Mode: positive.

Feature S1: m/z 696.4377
(73.0648, 2)
(87.0442, 17) [C4H7O2+]
(89.0598, 100) [C4H9O2+]
(130.0864, 3)
(133.0860, 18) [C6H13O3+]
Assignment: Tentatively HO-PEG15-OH, OCCOCCOCCOCCOCCOCCOCCOCCOCCOCCOCCOCCOCCOCCOCCO (C30H62O16, [M+NH4]+). RT 203 s.
Structure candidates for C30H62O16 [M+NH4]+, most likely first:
  HO-PEG15-OH, OCCOCCOCCOCCOCCOCCOCCOCCOCCOCCOCCOCCOCCOCCOCCO: 65%
  something else: 35%

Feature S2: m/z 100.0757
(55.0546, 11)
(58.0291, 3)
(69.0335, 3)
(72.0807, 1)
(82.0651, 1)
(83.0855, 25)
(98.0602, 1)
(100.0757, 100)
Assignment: Composition C5H10NO+; not identified further. RT 211 s.

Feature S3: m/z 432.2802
(87.0440, 5) [C4H7O2+]
(89.0597, 100) [C4H9O2+ from *CCOCCO]
(90.0630, 25)
(130.0864, 2)
(133.0860, 19) [C6H13O3+ from *CCOCCOCCO]
(134.0891, 7)
Assignment: Likely Nonaethylene glycol, OCCOCCOCCOCCOCCOCCOCCOCCOCCO (C18H38O10, [M+NH4]+). Class: Organooxygen compounds. RT 225 s.
Structure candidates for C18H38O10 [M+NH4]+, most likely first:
  Nonaethylene glycol, OCCOCCOCCOCCOCCOCCOCCOCCOCCO: 85%
  something else: 15%

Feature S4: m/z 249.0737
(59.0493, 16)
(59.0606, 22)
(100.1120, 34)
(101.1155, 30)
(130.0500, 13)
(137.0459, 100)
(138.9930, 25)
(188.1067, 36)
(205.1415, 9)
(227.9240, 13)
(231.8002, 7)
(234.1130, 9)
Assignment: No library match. Formula: undetermined. By mass alone: 137.0459 C5H5N4O+, 130.0500 C5H8NO3+, 100.1120 C6H14N+, 59.0606 C2H7N2+, 59.0493 C3H7O+. RT 263 s.

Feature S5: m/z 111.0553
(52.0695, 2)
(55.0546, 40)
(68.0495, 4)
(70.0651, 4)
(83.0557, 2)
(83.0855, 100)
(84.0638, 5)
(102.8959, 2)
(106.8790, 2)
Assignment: Ion C5H7N2O+, likely [M+H]+ of C5H6N2O; structure open. Much of the strong signal is not assigned to this ion. RT 271 s.

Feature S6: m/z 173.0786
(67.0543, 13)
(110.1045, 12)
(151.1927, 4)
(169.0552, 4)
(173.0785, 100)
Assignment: Tentative composition C6H14NaO4+. This ion alone may not settle the call. RT 277 s.

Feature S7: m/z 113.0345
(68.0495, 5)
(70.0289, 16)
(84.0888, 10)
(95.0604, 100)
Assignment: Tentative composition C4H5N2O2+. RT 299 s.

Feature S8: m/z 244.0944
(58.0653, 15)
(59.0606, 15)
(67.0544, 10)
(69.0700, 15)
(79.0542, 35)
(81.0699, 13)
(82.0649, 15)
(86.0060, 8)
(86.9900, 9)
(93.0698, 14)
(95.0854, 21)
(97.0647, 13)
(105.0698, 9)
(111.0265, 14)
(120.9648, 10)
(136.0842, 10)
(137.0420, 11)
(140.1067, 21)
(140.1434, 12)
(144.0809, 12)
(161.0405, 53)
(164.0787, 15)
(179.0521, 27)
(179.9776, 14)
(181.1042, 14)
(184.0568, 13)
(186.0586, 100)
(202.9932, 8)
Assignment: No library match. Formula: undetermined. By mass alone: 144.0809 C10H10N+, 140.1067 C8H14NO+, 105.0698 C8H9+, 97.0647 C6H9O+, 95.0854 C7H11+, 93.0698 C7H9+, 82.0649 C5H8N+, 81.0699 C6H9+, 79.0542 C6H7+, 69.0700 C5H9+, 67.0544 C5H7+, 59.0606 C2H7N2+, 58.0653 C3H8N+. RT 302 s.

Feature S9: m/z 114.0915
(55.0543, 5) [C4H7+ (C2H5NO lost)]
(56.0496, 6) [C3H6N+ (C3H6O lost)]
(57.0700, 23) [C4H9+ (C2H3NO lost)]
(58.0655, 100) [C3H8N+ (C3H4O lost)]
(70.0653, 68) [C4H8N+ (C2H4O lost)]
(74.0964, 44)
(75.8766, 6)
(85.0284, 17)
(95.0211, 7)
(98.0601, 18) [C5H8NO+ (CH4 lost)]
(99.0804, 12)
(104.9771, 8)
Assignment: Tentative composition C6H12NO+. This spectrum alone may not be enough to confirm it. RT 316 s.
Structure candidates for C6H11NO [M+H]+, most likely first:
  2,4,5-trimethyl-2,5-dihydro-1,3-oxazole, CC1=NC(C)OC1C: 13%
  something else: 87%

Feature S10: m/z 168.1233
(89.0597, 100) [C4H9O2+ (C2H9NO2 lost)]
(94.0649, 2)
(107.0703, 6) [C4H11O3+ (C2H7NO lost)]
(130.0862, 3)
(133.0861, 6) [C6H13O3+ (H2O + NH3 lost)]
(140.1016, 3)
(150.0552, 20)
(151.0861, 2)
(151.0964, 11) [C6H15O4+ (NH3 lost)]
(168.1239, 15) [C6H18NO4+ (precursor)]
Assignment: Tentatively Triethylene glycol, OCCOCCOCCO or a related isomer (C6H14O4, [M+NH4]+). Class: Organooxygen compounds. RT 320 s.
Structure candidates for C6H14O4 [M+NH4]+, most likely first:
  Triethylene glycol, OCCOCCOCCO: 47%
  something else: 53%

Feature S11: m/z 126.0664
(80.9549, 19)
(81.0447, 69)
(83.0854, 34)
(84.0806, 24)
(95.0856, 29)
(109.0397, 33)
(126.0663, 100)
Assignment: Ion C5H8N3O+, likely [M+H]+ of C5H7N3O; structure open. RT 330 s.

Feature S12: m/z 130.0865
(58.0653, 4) [C3H8N+ (C3H4O2 lost)]
(58.0780, 4)
(69.0572, 4)
(86.0057, 5)
(86.0965, 100) [C5H12N+ (CO2 lost)]
(114.0916, 12)
Assignment: Ion C6H12NO2+, likely [M+H]+ of C6H11NO2; structure open. RT 332 s.

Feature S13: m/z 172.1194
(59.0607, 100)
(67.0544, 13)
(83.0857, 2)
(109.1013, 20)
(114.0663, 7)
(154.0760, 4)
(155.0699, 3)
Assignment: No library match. Formula candidates: C6H14N5O+ 0.58. The first would be C6H13N5O as [M+H]+. Under C6H14N5O+: peaks explained: 114.0663 C4H8N3O+, 59.0607 C2H7N2+. RT 336 s.

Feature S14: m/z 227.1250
(86.0711, 2)
(114.0663, 100) [C4H8N3O+ (C4H7N3O lost)]
(115.0630, 15)
(115.0698, 78)
Assignment: Tentative composition C8H15N6O2+. RT 344 s.

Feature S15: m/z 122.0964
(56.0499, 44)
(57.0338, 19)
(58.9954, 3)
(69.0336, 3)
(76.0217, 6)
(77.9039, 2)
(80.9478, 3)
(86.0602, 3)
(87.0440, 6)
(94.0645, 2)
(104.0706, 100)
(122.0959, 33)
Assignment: Composition C8H12N+; not identified further. RT 353 s.

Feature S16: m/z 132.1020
(53.9990, 3)
(58.0653, 5) [C3H8N+ (C3H6O2 lost)]
(61.0398, 14)
(65.0976, 3)
(69.0700, 5) [C5H9+ (CH5NO2 lost)]
(86.0964, 100) [C5H12N+ (CH2O2 lost)]
(108.9244, 3)
(110.0972, 3)
(132.1021, 7) [C6H14NO2+ (precursor)]
Assignment: Tentatively Isoleucine, CCC(C)C(N)C(=O)O or a related isomer (C6H13NO2, [M+H]+). Class: Carboxylic acids and derivatives. RT 357 s.
Structure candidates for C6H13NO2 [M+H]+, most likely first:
  Isoleucine, CCC(C)C(N)C(=O)O: 52%
  Leucine, CC(C)CC(N)C(=O)O: 9%
  Norleucine, CCCCC(N)C(=O)O: 3%
  something else: 36%

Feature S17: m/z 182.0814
(55.0544, 29) [C4H7+ (C5H5NO3 lost)]
(56.9012, 16)
(56.9690, 18)
(69.0871, 21)
(83.0855, 80) [C6H11+ (C3HNO3 lost)]
(93.0698, 31) [C7H9+ (C2H3NO3 lost)]
(94.0655, 20) [C6H8N+ (C3H4O3 lost)]
(96.0443, 28) [C5H6NO+ (C4H6O2 lost)]
(100.1119, 100)
(136.0009, 33)
(136.0753, 53) [C8H10NO+ (CH2O2 lost)]
(137.0603, 20) [C8H9O2+ (CH3NO lost)]
(154.0863, 86) [C8H12NO2+ (CO lost)]
(159.0184, 24)
(164.0705, 24) [C9H10NO2+ (H2O lost)]
(165.0770, 29)
(182.0819, 40) [C9H12NO3+ (precursor)]
Assignment: Composition C9H12NO3+; not identified further. RT 365 s.
Structure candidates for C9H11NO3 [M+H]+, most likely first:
  Tyrosine, NC(Cc1ccc(O)cc1)C(=O)O: 13%
  CC12C(=O)N=C(O)C1C1CCC2O1: 5%
  something else: 82%

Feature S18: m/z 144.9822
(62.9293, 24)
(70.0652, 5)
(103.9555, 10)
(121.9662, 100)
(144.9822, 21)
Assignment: Likely inorganic or metal-containing ion. RT 369 s.

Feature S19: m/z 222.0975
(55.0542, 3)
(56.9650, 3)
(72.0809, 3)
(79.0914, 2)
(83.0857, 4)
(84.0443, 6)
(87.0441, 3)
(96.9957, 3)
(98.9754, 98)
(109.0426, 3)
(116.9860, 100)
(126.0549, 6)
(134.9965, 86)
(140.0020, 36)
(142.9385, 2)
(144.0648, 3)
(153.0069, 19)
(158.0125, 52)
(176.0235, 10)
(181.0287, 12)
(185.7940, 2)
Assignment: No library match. Formula: undetermined. By mass alone: 84.0443 C4H6NO+. RT 373 s.

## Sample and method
Organism: Mus musculus
MS platform: Q Exactive
Method: Q Exactive; 13C6-glucose labelling
Material: bone marrow-derived macrophages
Data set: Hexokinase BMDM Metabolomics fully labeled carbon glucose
Keywords: Hexokinase
